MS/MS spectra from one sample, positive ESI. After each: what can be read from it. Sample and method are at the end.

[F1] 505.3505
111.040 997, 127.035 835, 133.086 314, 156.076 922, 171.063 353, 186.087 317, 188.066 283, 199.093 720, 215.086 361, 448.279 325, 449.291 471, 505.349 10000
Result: Likely formula C28H50O6 ([M+Na]+, ion C28H50NaO6+). Estimated probability 0.73. Retention time: 556 s.
Annotated peaks: 505.349 = precursor; 449.291 = C24H42NaO6+; 199.093 = C8H16NaO4+; 111.040 = C4H8NaO2+

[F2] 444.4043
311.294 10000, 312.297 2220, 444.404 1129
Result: Ion formula probably C26H54NO4+. Estimated probability 0.68. Retention time: 561 s.
Candidates for C26H54NO4 [M]+, with the chance of each: CCCCCCCCCCCCCCCCCC(=O)OCC[N+](C)(C)CCOCCO (in silico), p=11%; other, p=89%
Annotated peaks: 444.404 = precursor; 311.294 = C20H39O2+

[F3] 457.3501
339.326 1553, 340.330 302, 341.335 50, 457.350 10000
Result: Likely formula C24H50O6 ([M+Na]+, ion C24H50NaO6+). This ion alone may not settle the call. Estimated probability 0.86. Retention time: 580 s.
Annotated peaks: 457.350 = precursor; 339.326 = C22H43O2+

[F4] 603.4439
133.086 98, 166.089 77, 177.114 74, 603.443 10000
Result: Ion formula probably C31H64NaO9+. A better scan would help confirm this. Retention time: 602 s.

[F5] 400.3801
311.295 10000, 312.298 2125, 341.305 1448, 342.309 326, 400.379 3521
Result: Likely formula C24H50NO3 ([M]+, ion C24H50NO3+). Estimated probability 0.81. Retention time: 544 s.
Annotated peaks: 400.379 = precursor; 341.305 = C21H41O3+; 311.295 = C20H39O2+

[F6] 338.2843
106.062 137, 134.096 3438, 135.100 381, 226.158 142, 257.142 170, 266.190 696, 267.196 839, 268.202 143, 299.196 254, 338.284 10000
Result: [M+H]+ of C24H35N, probably CC(C)(C)CC(C)(C)c1ccc(Nc2ccc(C(C)(C)C)cc2)cc1. Class: Benzene and substituted derivatives. Estimated probability 0.75. Retention time: 660 s.
Candidates for C24H35N [M+H]+, with the chance of each: CC(C)(C)CC(C)(C)c1ccc(Nc2ccc(C(C)(C)C)cc2)cc1, p=75%; other, p=25%
Annotated peaks: 338.284 = precursor; 266.190 = C19H24N+ (*C(C)(C)c1ccc(Nc2ccc(C(C)(C)C)cc2)cc1); 226.158 = C16H20N+ (*c1ccc(Nc2ccc(C(C)(C)C)cc2)cc1); 134.096 = C9H12N+

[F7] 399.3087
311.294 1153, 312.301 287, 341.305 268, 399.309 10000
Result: [M+Na]+ of C21H44O5; a weak lead is 2-[2-[2-(2-tridecan-7-yloxyethoxy)ethoxy]ethoxy]ethanol, CCCCCCC(CCCCCC)OCCOCCOCCOCCO or something close to it. Class: Organooxygen compounds. This ion alone may not settle the call. Estimated probability 0.52. Retention time: 554 s.
Annotated peaks: 399.309 = precursor; 341.305 = C21H41O3+; 311.294 = C20H39O2+

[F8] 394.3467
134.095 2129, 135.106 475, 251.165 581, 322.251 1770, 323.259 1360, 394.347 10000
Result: [M+H]+ of C28H43N, probably DODPA, CC(C)(C)CC(C)(C)c1ccc(Nc2ccc(C(C)(C)CC(C)(C)C)cc2)cc1. Class: Benzene and substituted derivatives. Estimated probability 0.80. Retention time: 721 s.
Candidates for C28H43N [M+H]+, with the chance of each: DODPA, CC(C)(C)CC(C)(C)c1ccc(Nc2ccc(C(C)(C)CC(C)(C)C)cc2)cc1, p=80%; CCC(C)CC(C)(C)c1ccc(Nc2ccc(C(C)(C)CC(C)(C)C)cc2)cc1, p=10%; other, p=10%
Annotated peaks: 394.347 = precursor; 322.251 = C23H32N+ (*C(C)(C)c1ccc(Nc2ccc(C(C)(C)CC(C)(C)C)cc2)cc1); 134.095 = C9H12N+

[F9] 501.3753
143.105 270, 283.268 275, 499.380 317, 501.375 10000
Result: Composition C26H54NaO7+; not identified further. This ion alone may not settle the call. Retention time: 576 s.

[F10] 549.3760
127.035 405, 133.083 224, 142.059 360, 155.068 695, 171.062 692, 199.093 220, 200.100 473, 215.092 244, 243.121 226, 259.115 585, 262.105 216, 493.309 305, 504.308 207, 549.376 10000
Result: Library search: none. No formula scored well. Losses from the precursor: C4H8 to 493.309. By mass alone: 142.059 C5H8N3O2+. Retention time: 553 s.

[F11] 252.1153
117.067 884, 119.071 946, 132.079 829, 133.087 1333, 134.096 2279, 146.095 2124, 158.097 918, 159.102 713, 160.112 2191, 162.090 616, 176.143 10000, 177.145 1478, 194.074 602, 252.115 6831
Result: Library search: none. Candidate ion formulas, none certain: C14H19ClNO+ (score 0.44, explains 81%); C12H18N3OS+ (score 0.09, explains 78%). Retention time: 854 s.

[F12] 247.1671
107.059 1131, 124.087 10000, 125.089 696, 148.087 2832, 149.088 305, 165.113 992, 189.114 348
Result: Ion formula probably C12H19N6+. Estimated probability 0.74. Retention time: 855 s.
Annotated peaks: 165.113 = C8H13N4+; 148.087 = C8H10N3+; 124.087 = C6H10N3+; 107.059 = C6H7N2+

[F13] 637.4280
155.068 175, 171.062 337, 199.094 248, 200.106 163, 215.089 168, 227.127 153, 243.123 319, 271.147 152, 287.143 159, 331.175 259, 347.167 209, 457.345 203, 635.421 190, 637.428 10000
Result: Ion formula probably C34H62NaO9+. Estimated probability 0.58. Retention time: 550 s.
Candidates for C34H62O9 [M+Na]+, with the chance of each: CCCCc1ccc(OCCOCCOCCOCCOCCOCCOCCOCCO)c(CCCC)c1CCCC, p=13%; CC(C)(C)c1ccc(OCCOCCOCCOCCOCCOCCOCCOCCO)c(C(C)(C)C)c1C(C)(C)C, p=7%; other, p=80%
Annotated peaks: 199.094 = C8H16NaO4+; 171.062 = C6H12NaO4+

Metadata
Organism listed for the study: Homo sapiens
MS platform: maXis
Material: child mattress dust
Health: asthma
Title: Mattress Dust
Keywords: asthma
